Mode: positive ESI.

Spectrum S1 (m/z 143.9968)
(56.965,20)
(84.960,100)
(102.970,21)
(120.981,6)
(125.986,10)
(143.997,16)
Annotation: Likely inorganic or metal-containing ion. Confidence 0.80. Energy setting: 53.

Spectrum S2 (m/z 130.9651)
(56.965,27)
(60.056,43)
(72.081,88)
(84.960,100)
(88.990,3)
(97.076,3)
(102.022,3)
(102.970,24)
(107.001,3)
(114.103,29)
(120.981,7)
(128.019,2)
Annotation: Reads as calcium adduct ion (CaC2H3O4+). Confidence 0.79. Energy setting: 53.

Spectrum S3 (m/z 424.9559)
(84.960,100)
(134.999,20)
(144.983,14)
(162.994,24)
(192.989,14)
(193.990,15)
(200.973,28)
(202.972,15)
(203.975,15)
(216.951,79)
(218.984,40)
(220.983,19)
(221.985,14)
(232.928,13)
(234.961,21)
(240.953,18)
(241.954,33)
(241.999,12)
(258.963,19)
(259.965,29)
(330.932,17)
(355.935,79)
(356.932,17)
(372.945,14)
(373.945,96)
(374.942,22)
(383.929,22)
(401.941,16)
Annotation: Likely inorganic or metal-containing ion. Confidence 0.80. Energy setting: 53.

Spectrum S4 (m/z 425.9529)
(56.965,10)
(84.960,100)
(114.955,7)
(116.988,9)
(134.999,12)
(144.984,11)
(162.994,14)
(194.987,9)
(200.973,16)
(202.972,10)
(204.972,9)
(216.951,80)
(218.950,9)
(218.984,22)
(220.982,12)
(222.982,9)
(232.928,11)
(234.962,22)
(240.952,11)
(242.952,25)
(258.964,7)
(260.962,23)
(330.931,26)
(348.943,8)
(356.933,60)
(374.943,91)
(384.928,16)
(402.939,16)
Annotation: Likely inorganic or metal-containing ion. Confidence 0.80. Energy setting: 53.

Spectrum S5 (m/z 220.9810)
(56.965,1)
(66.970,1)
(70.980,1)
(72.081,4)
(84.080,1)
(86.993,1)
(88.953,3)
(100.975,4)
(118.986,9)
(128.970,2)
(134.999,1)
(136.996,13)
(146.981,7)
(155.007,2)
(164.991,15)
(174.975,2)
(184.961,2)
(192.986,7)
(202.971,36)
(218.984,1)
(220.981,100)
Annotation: Likely inorganic or metal-containing ion. Confidence 0.80. Energy setting: 53.

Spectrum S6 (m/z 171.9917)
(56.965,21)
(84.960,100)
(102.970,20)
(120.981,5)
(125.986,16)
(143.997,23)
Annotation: Likely inorganic or metal-containing ion. Confidence 0.80. Energy setting: 53.

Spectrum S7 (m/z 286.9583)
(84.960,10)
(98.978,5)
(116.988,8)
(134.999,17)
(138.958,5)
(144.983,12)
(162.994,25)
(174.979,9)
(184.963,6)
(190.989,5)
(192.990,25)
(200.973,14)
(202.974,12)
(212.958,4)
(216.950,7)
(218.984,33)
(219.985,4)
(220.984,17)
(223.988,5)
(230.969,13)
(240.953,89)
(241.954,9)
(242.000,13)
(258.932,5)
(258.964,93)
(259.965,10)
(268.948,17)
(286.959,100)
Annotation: Likely inorganic or metal-containing ion. Confidence 0.80. Energy setting: 53.

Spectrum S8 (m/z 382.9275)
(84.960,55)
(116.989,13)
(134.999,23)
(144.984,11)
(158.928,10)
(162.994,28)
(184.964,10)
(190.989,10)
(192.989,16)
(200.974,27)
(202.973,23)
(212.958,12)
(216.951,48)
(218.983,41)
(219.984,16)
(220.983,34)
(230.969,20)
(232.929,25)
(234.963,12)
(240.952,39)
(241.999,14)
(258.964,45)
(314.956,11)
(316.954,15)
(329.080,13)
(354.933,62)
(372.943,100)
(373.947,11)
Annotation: Likely inorganic or metal-containing ion. Confidence 0.80. Energy setting: 53.

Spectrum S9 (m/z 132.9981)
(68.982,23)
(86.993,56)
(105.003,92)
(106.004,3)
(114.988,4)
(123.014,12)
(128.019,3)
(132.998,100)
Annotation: Reads as magnesium adduct ion (MgC2H5O5+). Confidence 0.97. Energy setting: 53.

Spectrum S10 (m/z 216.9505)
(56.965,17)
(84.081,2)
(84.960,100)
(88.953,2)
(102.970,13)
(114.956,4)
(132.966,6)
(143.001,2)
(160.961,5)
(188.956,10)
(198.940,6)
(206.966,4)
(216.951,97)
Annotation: Likely inorganic or metal-containing ion. Confidence 0.80. Energy setting: 53.

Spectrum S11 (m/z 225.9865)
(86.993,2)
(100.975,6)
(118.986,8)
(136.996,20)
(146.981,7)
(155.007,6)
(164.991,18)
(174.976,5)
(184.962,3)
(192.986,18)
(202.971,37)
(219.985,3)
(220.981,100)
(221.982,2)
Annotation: Likely inorganic or metal-containing ion. Confidence 0.80. Energy setting: 53.

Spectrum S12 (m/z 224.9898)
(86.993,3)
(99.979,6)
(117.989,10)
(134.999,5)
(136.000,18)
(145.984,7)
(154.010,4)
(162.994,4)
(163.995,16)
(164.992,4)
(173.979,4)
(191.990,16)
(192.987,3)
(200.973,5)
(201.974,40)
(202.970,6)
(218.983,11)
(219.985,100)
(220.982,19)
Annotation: Likely inorganic or metal-containing ion. Confidence 0.80. Energy setting: 53.

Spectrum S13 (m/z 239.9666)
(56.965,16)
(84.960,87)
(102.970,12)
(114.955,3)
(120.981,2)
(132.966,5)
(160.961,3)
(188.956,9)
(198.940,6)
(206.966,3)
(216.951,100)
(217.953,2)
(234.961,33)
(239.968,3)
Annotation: Likely inorganic or metal-containing ion. Confidence 0.80. Energy setting: 53.

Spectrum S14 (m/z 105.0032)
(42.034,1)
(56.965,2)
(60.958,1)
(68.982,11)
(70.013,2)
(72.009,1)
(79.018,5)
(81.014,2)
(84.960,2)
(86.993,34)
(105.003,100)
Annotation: Reads as magnesium adduct ion (MgCH5O4+). A better scan would help confirm this. Confidence 0.90. Energy setting: 53.

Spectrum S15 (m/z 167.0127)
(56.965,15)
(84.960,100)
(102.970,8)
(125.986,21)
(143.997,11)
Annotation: Likely inorganic or metal-containing ion. Confidence 0.65. Energy setting: 53.

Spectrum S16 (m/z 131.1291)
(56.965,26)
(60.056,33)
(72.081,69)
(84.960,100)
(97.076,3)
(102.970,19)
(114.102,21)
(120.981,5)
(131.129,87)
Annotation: Likely Agmatine, N=C(N)NCCCCN (C5H14N4, [M+H]+). Energy setting: 53.

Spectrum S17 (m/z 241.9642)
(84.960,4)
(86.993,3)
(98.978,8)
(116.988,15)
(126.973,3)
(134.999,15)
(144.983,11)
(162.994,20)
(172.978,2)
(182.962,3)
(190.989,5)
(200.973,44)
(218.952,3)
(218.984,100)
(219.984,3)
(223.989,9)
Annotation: Likely inorganic or metal-containing ion. Confidence 0.80. Energy setting: 53.

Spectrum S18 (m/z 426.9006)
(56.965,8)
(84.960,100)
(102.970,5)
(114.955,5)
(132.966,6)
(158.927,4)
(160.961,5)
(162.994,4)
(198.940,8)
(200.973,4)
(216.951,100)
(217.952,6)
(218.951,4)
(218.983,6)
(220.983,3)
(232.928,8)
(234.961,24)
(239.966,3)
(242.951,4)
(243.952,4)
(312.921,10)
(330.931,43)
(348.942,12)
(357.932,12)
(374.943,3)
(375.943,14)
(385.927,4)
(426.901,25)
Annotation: Likely inorganic or metal-containing ion. Confidence 0.80. Energy setting: 53.

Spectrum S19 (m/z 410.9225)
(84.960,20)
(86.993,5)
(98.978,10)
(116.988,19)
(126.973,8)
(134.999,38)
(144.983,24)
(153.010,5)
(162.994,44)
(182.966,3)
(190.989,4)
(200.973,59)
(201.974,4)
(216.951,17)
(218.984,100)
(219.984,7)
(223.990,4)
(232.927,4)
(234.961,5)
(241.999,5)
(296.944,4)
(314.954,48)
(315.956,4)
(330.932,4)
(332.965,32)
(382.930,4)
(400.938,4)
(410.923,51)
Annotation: Likely inorganic or metal-containing ion. Confidence 0.80. Energy setting: 53.
